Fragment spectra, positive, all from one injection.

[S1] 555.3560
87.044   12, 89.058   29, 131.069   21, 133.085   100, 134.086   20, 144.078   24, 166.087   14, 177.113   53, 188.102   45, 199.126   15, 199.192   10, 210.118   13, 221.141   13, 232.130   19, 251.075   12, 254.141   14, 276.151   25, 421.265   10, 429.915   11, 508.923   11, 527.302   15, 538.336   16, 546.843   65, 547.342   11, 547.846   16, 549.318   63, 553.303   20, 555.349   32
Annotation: Ion formula probably C30H51O9+. This scan alone may not settle the call. Much of the strong signal is not assigned to this ion. RT = 3.5 min

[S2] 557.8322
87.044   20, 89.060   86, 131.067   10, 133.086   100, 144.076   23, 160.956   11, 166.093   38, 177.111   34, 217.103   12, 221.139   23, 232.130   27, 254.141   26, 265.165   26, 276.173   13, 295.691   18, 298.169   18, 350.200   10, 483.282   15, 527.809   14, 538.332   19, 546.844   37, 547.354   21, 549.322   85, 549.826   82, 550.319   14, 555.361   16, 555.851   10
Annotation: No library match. No confident formula. Low-mass fragments fit 144.076 C5H10N3O2+, 133.086 C6H13O3+, 89.060 C4H9O2+, 87.044 C4H7O2+. Often a marker: 133.086 (polyethylene glycol unit), 89.060 (polyethylene glycol unit); isomers are possible. RT = 3.5 min

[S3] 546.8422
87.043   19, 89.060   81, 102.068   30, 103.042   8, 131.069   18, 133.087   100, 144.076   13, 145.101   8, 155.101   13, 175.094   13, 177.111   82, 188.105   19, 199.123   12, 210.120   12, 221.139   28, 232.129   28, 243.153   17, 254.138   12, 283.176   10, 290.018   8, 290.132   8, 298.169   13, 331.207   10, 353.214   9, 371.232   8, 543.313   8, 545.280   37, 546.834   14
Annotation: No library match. No confident formula. Low-mass fragments fit 145.101 C11H13+, 144.076 C5H10N3O2+, 89.060 C4H9O2+, 87.043 C4H7O2+. Often a marker: 89.060 (polyethylene glycol unit); isomers are possible. RT = 3.5 min

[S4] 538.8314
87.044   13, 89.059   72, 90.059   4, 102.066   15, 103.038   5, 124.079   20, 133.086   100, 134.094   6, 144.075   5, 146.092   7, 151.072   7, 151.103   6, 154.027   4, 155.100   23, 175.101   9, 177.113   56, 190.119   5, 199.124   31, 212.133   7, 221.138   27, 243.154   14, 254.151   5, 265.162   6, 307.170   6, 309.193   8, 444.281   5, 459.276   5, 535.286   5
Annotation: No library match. No confident formula. Low-mass fragments fit 146.092 C5H12N3O2+, 89.059 C4H9O2+, 87.044 C4H7O2+. Often a marker: 89.059 (polyethylene glycol unit); isomers are possible. RT = 3.5 min

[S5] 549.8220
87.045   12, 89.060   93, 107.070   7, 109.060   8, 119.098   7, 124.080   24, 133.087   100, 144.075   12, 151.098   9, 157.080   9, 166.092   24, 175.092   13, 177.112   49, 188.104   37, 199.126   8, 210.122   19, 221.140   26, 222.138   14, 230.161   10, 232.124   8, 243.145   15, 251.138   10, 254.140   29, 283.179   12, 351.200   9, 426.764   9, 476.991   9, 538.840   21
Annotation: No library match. No confident formula. Low-mass fragments fit 133.087 C6H13O3+, 107.070 C4H11O3+, 89.060 C4H9O2+. Often a marker: 133.087 (polyethylene glycol unit), 89.060 (polyethylene glycol unit); isomers are possible. RT = 3.5 min

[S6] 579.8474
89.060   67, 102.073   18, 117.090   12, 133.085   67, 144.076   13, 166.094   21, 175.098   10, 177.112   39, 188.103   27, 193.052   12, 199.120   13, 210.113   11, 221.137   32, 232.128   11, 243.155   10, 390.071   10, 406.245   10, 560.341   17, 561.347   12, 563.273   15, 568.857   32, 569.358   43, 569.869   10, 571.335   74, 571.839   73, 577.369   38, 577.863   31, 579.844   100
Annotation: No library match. No confident formula. Low-mass fragments fit 144.076 C5H10N3O2+, 89.060 C4H9O2+. Often a marker: 89.060 (polyethylene glycol unit); isomers are possible. RT = 3.5 min

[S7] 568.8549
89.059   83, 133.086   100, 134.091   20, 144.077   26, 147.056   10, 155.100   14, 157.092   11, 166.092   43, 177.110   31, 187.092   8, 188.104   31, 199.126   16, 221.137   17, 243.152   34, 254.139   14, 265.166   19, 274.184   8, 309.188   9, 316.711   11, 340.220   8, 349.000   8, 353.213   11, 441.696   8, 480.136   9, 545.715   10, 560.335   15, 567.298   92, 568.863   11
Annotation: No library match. No confident formula. Low-mass fragments fit 133.086 C6H13O3+, 89.059 C4H9O2+. Often a marker: 133.086 (polyethylene glycol unit), 89.059 (polyethylene glycol unit); isomers are possible. RT = 3.5 min

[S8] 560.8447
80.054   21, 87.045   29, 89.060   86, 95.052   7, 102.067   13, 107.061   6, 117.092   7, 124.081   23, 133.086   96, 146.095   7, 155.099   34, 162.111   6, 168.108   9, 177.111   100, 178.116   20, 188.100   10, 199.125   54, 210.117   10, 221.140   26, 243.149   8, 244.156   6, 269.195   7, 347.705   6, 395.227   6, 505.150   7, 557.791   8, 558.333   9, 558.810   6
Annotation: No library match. No confident formula. Low-mass fragments fit 117.092 C6H13O2+, 89.060 C4H9O2+, 87.045 C4H7O2+. Often a marker: 89.060 (polyethylene glycol unit); isomers are possible. RT = 3.6 min

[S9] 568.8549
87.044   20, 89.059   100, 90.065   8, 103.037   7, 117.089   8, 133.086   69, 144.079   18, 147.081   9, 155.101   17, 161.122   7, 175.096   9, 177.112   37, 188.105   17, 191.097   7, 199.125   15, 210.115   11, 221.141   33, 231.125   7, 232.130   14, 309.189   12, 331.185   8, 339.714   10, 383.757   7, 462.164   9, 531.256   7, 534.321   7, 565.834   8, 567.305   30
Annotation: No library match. No confident formula. Low-mass fragments fit 89.059 C4H9O2+, 87.044 C4H7O2+. Often a marker: 89.059 (polyethylene glycol unit); isomers are possible. RT = 3.6 min

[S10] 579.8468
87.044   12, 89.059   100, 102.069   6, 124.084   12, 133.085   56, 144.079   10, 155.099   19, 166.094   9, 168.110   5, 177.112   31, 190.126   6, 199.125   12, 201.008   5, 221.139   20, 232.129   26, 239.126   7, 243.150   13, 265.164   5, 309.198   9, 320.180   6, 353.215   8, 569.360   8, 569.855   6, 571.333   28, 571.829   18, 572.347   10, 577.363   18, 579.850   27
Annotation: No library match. No confident formula. Low-mass fragments fit 89.059 C4H9O2+, 87.044 C4H7O2+. Often a marker: 89.059 (polyethylene glycol unit); isomers are possible. RT = 3.6 min

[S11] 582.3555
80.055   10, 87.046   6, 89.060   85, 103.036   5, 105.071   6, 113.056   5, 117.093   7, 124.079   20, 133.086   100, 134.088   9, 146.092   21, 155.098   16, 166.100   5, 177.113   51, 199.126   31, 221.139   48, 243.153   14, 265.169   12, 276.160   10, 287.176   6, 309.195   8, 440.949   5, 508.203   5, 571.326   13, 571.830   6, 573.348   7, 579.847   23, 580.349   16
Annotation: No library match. No confident formula. Low-mass fragments fit 146.092 C5H12N3O2+, 133.086 C6H13O3+, 89.060 C4H9O2+. Often a marker: 133.086 (polyethylene glycol unit), 89.060 (polyethylene glycol unit); isomers are possible. RT = 3.6 min

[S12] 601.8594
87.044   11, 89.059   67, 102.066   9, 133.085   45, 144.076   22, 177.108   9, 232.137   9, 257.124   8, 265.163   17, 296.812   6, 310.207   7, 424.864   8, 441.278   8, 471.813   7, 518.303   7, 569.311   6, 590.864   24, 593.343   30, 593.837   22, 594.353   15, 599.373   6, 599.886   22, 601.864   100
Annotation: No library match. No confident formula. Low-mass fragments fit 144.076 C5H10N3O2+, 89.059 C4H9O2+, 87.044 C4H7O2+. Often a marker: 89.059 (polyethylene glycol unit); isomers are possible. RT = 3.6 min

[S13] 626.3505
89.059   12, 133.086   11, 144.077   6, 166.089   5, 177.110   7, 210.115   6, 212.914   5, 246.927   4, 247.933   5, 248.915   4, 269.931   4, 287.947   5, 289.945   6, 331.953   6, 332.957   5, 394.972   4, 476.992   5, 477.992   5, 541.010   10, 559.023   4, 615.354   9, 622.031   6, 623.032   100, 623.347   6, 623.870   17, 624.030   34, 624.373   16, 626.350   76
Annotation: Ion formula probably C30H53NNaO11+. Another ion of the same compound would help confirm this. Much of the strong signal is not assigned to this ion. RT = 3.6 min

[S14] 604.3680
87.044   19 C4H7O2+, 89.060   100 C4H9O2+, 91.076   14 C4H11O2+, 117.092   8, 124.080   10, 131.071   15 C6H11O3+, 133.086   97 C6H13O3+, 155.101   10, 168.106   7, 171.102   8 C9H15O3+, 177.113   71 C8H17O4+, 199.124   14, 210.116   11, 221.140   65 C13H19NO2+•, 243.150   10, 265.172   15, 309.196   13, 322.017   7, 343.726   7, 423.213   10, 487.256   7, 534.302   7, 553.644   9, 567.309   8, 593.854   11, 600.332   9, 601.865   18, 602.359   16
Annotation: Ion formula probably C30H54NO11+. This scan alone may not settle the call. (p = 0.85). RT = 3.6 min

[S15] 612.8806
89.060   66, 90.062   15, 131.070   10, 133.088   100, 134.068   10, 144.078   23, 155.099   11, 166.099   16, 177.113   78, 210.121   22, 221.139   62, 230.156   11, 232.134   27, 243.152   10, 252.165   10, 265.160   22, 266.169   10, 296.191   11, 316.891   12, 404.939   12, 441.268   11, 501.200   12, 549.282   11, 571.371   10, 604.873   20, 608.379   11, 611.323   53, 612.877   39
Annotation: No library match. No confident formula. Low-mass fragments fit 131.070 C6H11O3+, 89.060 C4H9O2+. Often a marker: 89.060 (polyethylene glycol unit); isomers are possible. RT = 3.6 min

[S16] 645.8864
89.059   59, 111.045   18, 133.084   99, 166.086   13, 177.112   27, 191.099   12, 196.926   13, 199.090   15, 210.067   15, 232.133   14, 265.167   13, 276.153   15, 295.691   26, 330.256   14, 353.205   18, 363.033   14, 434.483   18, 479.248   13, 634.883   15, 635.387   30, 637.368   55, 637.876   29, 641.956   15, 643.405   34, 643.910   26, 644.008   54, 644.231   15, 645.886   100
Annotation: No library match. No confident formula. Low-mass fragments fit 111.045 C6H7O2+, 89.059 C4H9O2+. Often a marker: 89.059 (polyethylene glycol unit); isomers are possible. RT = 3.7 min

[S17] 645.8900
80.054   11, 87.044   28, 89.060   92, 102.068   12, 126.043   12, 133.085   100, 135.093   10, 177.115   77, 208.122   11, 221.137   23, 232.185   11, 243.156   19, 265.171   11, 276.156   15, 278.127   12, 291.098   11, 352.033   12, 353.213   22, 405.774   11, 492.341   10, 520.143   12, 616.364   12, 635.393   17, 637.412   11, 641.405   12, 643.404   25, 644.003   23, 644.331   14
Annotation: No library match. No confident formula. Low-mass fragments fit 89.060 C4H9O2+, 87.044 C4H7O2+. Often a marker: 89.060 (polyethylene glycol unit); isomers are possible. RT = 3.7 min

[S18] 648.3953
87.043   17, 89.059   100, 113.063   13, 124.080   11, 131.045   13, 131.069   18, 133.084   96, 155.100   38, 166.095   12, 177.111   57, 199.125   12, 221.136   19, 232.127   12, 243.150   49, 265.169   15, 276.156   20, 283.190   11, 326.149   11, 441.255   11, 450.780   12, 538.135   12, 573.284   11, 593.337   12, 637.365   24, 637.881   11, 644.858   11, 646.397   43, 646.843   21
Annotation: Ion formula probably C32H58NO12+. This scan alone may not settle the call. Much of the strong signal is not assigned to this ion. RT = 3.7 min

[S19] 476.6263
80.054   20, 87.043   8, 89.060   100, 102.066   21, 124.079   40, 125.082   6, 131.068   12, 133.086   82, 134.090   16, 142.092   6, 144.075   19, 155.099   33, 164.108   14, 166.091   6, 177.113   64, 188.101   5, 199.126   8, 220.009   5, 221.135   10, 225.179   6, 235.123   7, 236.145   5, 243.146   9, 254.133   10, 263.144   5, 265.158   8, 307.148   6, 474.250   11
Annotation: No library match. No confident formula. Low-mass fragments fit 133.086 C6H13O3+, 89.060 C4H9O2+, 87.043 C4H7O2+. Often a marker: 133.086 (polyethylene glycol unit), 89.060 (polyethylene glycol unit); isomers are possible. RT = 3.8 min

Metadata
Organism: Homo sapiens
Acquired on: maXis impact HD
This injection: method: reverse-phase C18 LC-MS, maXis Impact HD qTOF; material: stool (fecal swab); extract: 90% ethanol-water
Project: American Gut Phase 1 - Metabolomics
Accession: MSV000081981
